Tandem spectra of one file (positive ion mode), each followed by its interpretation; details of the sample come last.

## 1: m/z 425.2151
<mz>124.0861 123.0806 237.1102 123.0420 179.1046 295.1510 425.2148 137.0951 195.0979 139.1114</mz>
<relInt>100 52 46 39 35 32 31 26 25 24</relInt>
<ann>"" "" "" "" "C9H16NaO2+" "" "C20H34NaO8+ precursor" "" "" "C9H15O+"</ann>
Interpretation: Ion C20H34NaO8+, likely [M+Na]+ of C20H34O8; structure open. A better scan would help confirm this. Confidence 0.84. Observed at 686 s.

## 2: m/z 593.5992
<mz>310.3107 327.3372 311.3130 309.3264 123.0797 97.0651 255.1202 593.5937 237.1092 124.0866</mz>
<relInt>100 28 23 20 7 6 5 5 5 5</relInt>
<ann>"C20H40NO+" "C20H43N2O+" "" "C20H41N2+" "" "C6H9O+" "" "C38H77N2O2+ precursor" "" ""</ann>
Interpretation: [M+H]+ of C38H76N2O2; a weak lead is CCCCCCCCCCCCCCCCCC(=O)NCCNC(=O)CCCCCCCCCCCCCCCCC or something close to it. Confidence 0.67. Observed at 686 s.
Ranked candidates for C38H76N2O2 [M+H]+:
- CCCCCCCCCCCCCCCCCC(=O)NCCNC(=O)CCCCCCCCCCCCCCCCC 0.67
- N-(2-aminoethyl)-N-octadecanoyloctadecanamide, CCCCCCCCCCCCCCCCCC(=O)N(CCN)C(=O)CCCCCCCCCCCCCCCCC 0.03
- CC(C)CCCCCCCCCCCCCCC(=O)NCCNC(=O)CCCCCCCCCCCCCCC(C)C 0.03
- other 0.27

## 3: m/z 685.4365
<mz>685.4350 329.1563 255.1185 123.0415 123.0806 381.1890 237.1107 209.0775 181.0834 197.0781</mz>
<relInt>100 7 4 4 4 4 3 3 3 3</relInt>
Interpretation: Ion formula probably C42H63NaO4P+. Another ion of the same compound would help confirm this. Observed at 692 s.

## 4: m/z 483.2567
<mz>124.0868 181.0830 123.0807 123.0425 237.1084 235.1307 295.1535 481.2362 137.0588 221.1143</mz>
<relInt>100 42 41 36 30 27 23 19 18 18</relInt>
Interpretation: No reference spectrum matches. No confident formula. Fragments with one fitting formula: 124.0868 C6H10N3+. Observed at 699 s.

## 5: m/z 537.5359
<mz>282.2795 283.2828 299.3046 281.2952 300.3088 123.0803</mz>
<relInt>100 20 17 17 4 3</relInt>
<ann>"C18H36NO+" "" "" "C18H37N2+" "" ""</ann>
Interpretation: [M+H]+ of C34H68N2O2; a weak lead is N-[2-(hexadecanoylamino)ethyl]hexadecanamide, CCCCCCCCCCCCCCCC(=O)NCCNC(=O)CCCCCCCCCCCCCCC or something close to it. Likely class: Fatty Acyls. A better scan would help confirm this. Confidence 0.66. Observed at 706 s.
Ranked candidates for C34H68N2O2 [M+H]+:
- N-[2-(hexadecanoylamino)ethyl]hexadecanamide, CCCCCCCCCCCCCCCC(=O)NCCNC(=O)CCCCCCCCCCCCCCC 0.66
- other 0.34

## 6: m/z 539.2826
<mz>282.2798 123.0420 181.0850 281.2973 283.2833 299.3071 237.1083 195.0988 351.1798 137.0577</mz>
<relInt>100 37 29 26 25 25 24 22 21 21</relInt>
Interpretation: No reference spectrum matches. No confident formula. Observed at 726 s.

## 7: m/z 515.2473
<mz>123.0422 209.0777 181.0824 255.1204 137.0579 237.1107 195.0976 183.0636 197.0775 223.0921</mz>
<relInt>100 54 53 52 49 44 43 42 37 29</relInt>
<ann>"" "" "" "" "" "" "" "" "" "C7H15N2O6+"</ann>
Interpretation: Ion formula probably C21H35N6O9+. This spectrum alone may not be enough to confirm it. Confidence 0.58. Observed at 735 s.

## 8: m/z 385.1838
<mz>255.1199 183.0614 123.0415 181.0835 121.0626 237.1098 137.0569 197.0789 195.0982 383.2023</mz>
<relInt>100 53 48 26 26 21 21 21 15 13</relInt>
<ann>"" "" "" "" "C6H10NaO+" "" "" "" "" ""</ann>
Interpretation: Ion formula probably C17H30NaO8+. Confidence 0.60. Observed at 741 s.

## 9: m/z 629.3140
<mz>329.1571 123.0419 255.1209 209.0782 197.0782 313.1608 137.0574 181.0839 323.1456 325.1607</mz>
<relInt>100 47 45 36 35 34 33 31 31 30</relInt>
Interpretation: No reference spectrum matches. No confident formula. Observed at 745 s.

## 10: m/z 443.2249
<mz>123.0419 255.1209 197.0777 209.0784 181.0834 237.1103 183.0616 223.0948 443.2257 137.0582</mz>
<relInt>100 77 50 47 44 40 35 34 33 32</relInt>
<ann>"" "" "" "" "" "" "" "C10H16NaO4+" "C20H36NaO9+ precursor" ""</ann>
Interpretation: Ion formula probably C20H36NaO9+. Another ion of the same compound would help confirm this. Confidence 0.77. Observed at 746 s.

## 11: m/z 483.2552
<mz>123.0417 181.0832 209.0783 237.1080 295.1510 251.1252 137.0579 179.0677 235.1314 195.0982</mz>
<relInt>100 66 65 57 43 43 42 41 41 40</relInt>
<ann>"" "" "" "" "" "C12H20NaO4+" "" "C8H12NaO3+" "C12H20NaO3+" ""</ann>
Interpretation: Ion formula probably C23H40NaO9+. A better scan would help confirm this. Confidence 0.63. Observed at 765 s.

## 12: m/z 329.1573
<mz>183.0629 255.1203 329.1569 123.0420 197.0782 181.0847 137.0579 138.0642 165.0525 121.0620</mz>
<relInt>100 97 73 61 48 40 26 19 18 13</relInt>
<ann>"C7H12NaO4+" "" "C14H26NaO7+ precursor" "" "" "" "" "" "C7H10NaO3+" "C6H10NaO+"</ann>
Interpretation: Ion C14H26NaO7+, likely [M+Na]+ of C14H26O7; structure open. A better scan would help confirm this. Confidence 0.77. Observed at 769 s.

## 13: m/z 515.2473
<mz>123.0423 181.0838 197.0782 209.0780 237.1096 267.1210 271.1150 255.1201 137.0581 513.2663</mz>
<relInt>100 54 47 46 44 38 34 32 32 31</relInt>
<ann>"" "" "" "" "" "C10H15N6O3+" "" "" "" ""</ann>
Interpretation: Ion formula probably C21H35N6O9+. This spectrum alone may not be enough to confirm it. Confidence 0.68. Observed at 770 s.

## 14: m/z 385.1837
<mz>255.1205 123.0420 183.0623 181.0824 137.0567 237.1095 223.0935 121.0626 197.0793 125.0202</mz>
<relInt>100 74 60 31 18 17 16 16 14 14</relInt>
<ann>"" "" "C7H12NaO4+" "" "" "" "" "C6H10NaO+" "" "C4H6NaO3+"</ann>
Interpretation: Ion formula probably C17H30NaO8+. Confidence 0.60. Observed at 773 s.

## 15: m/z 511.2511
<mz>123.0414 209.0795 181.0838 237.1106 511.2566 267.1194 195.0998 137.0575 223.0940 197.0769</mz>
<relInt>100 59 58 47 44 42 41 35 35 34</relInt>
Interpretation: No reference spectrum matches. No confident formula. Observed at 774 s.

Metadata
Species named by the depositors: Homo sapiens
Acquired on: maXis
Study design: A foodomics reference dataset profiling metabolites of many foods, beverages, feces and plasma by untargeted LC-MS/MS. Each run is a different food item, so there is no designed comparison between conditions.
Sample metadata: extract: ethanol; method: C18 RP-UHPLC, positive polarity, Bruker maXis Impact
Project: CIAO C18-LC-MS/MS Positive Polarity
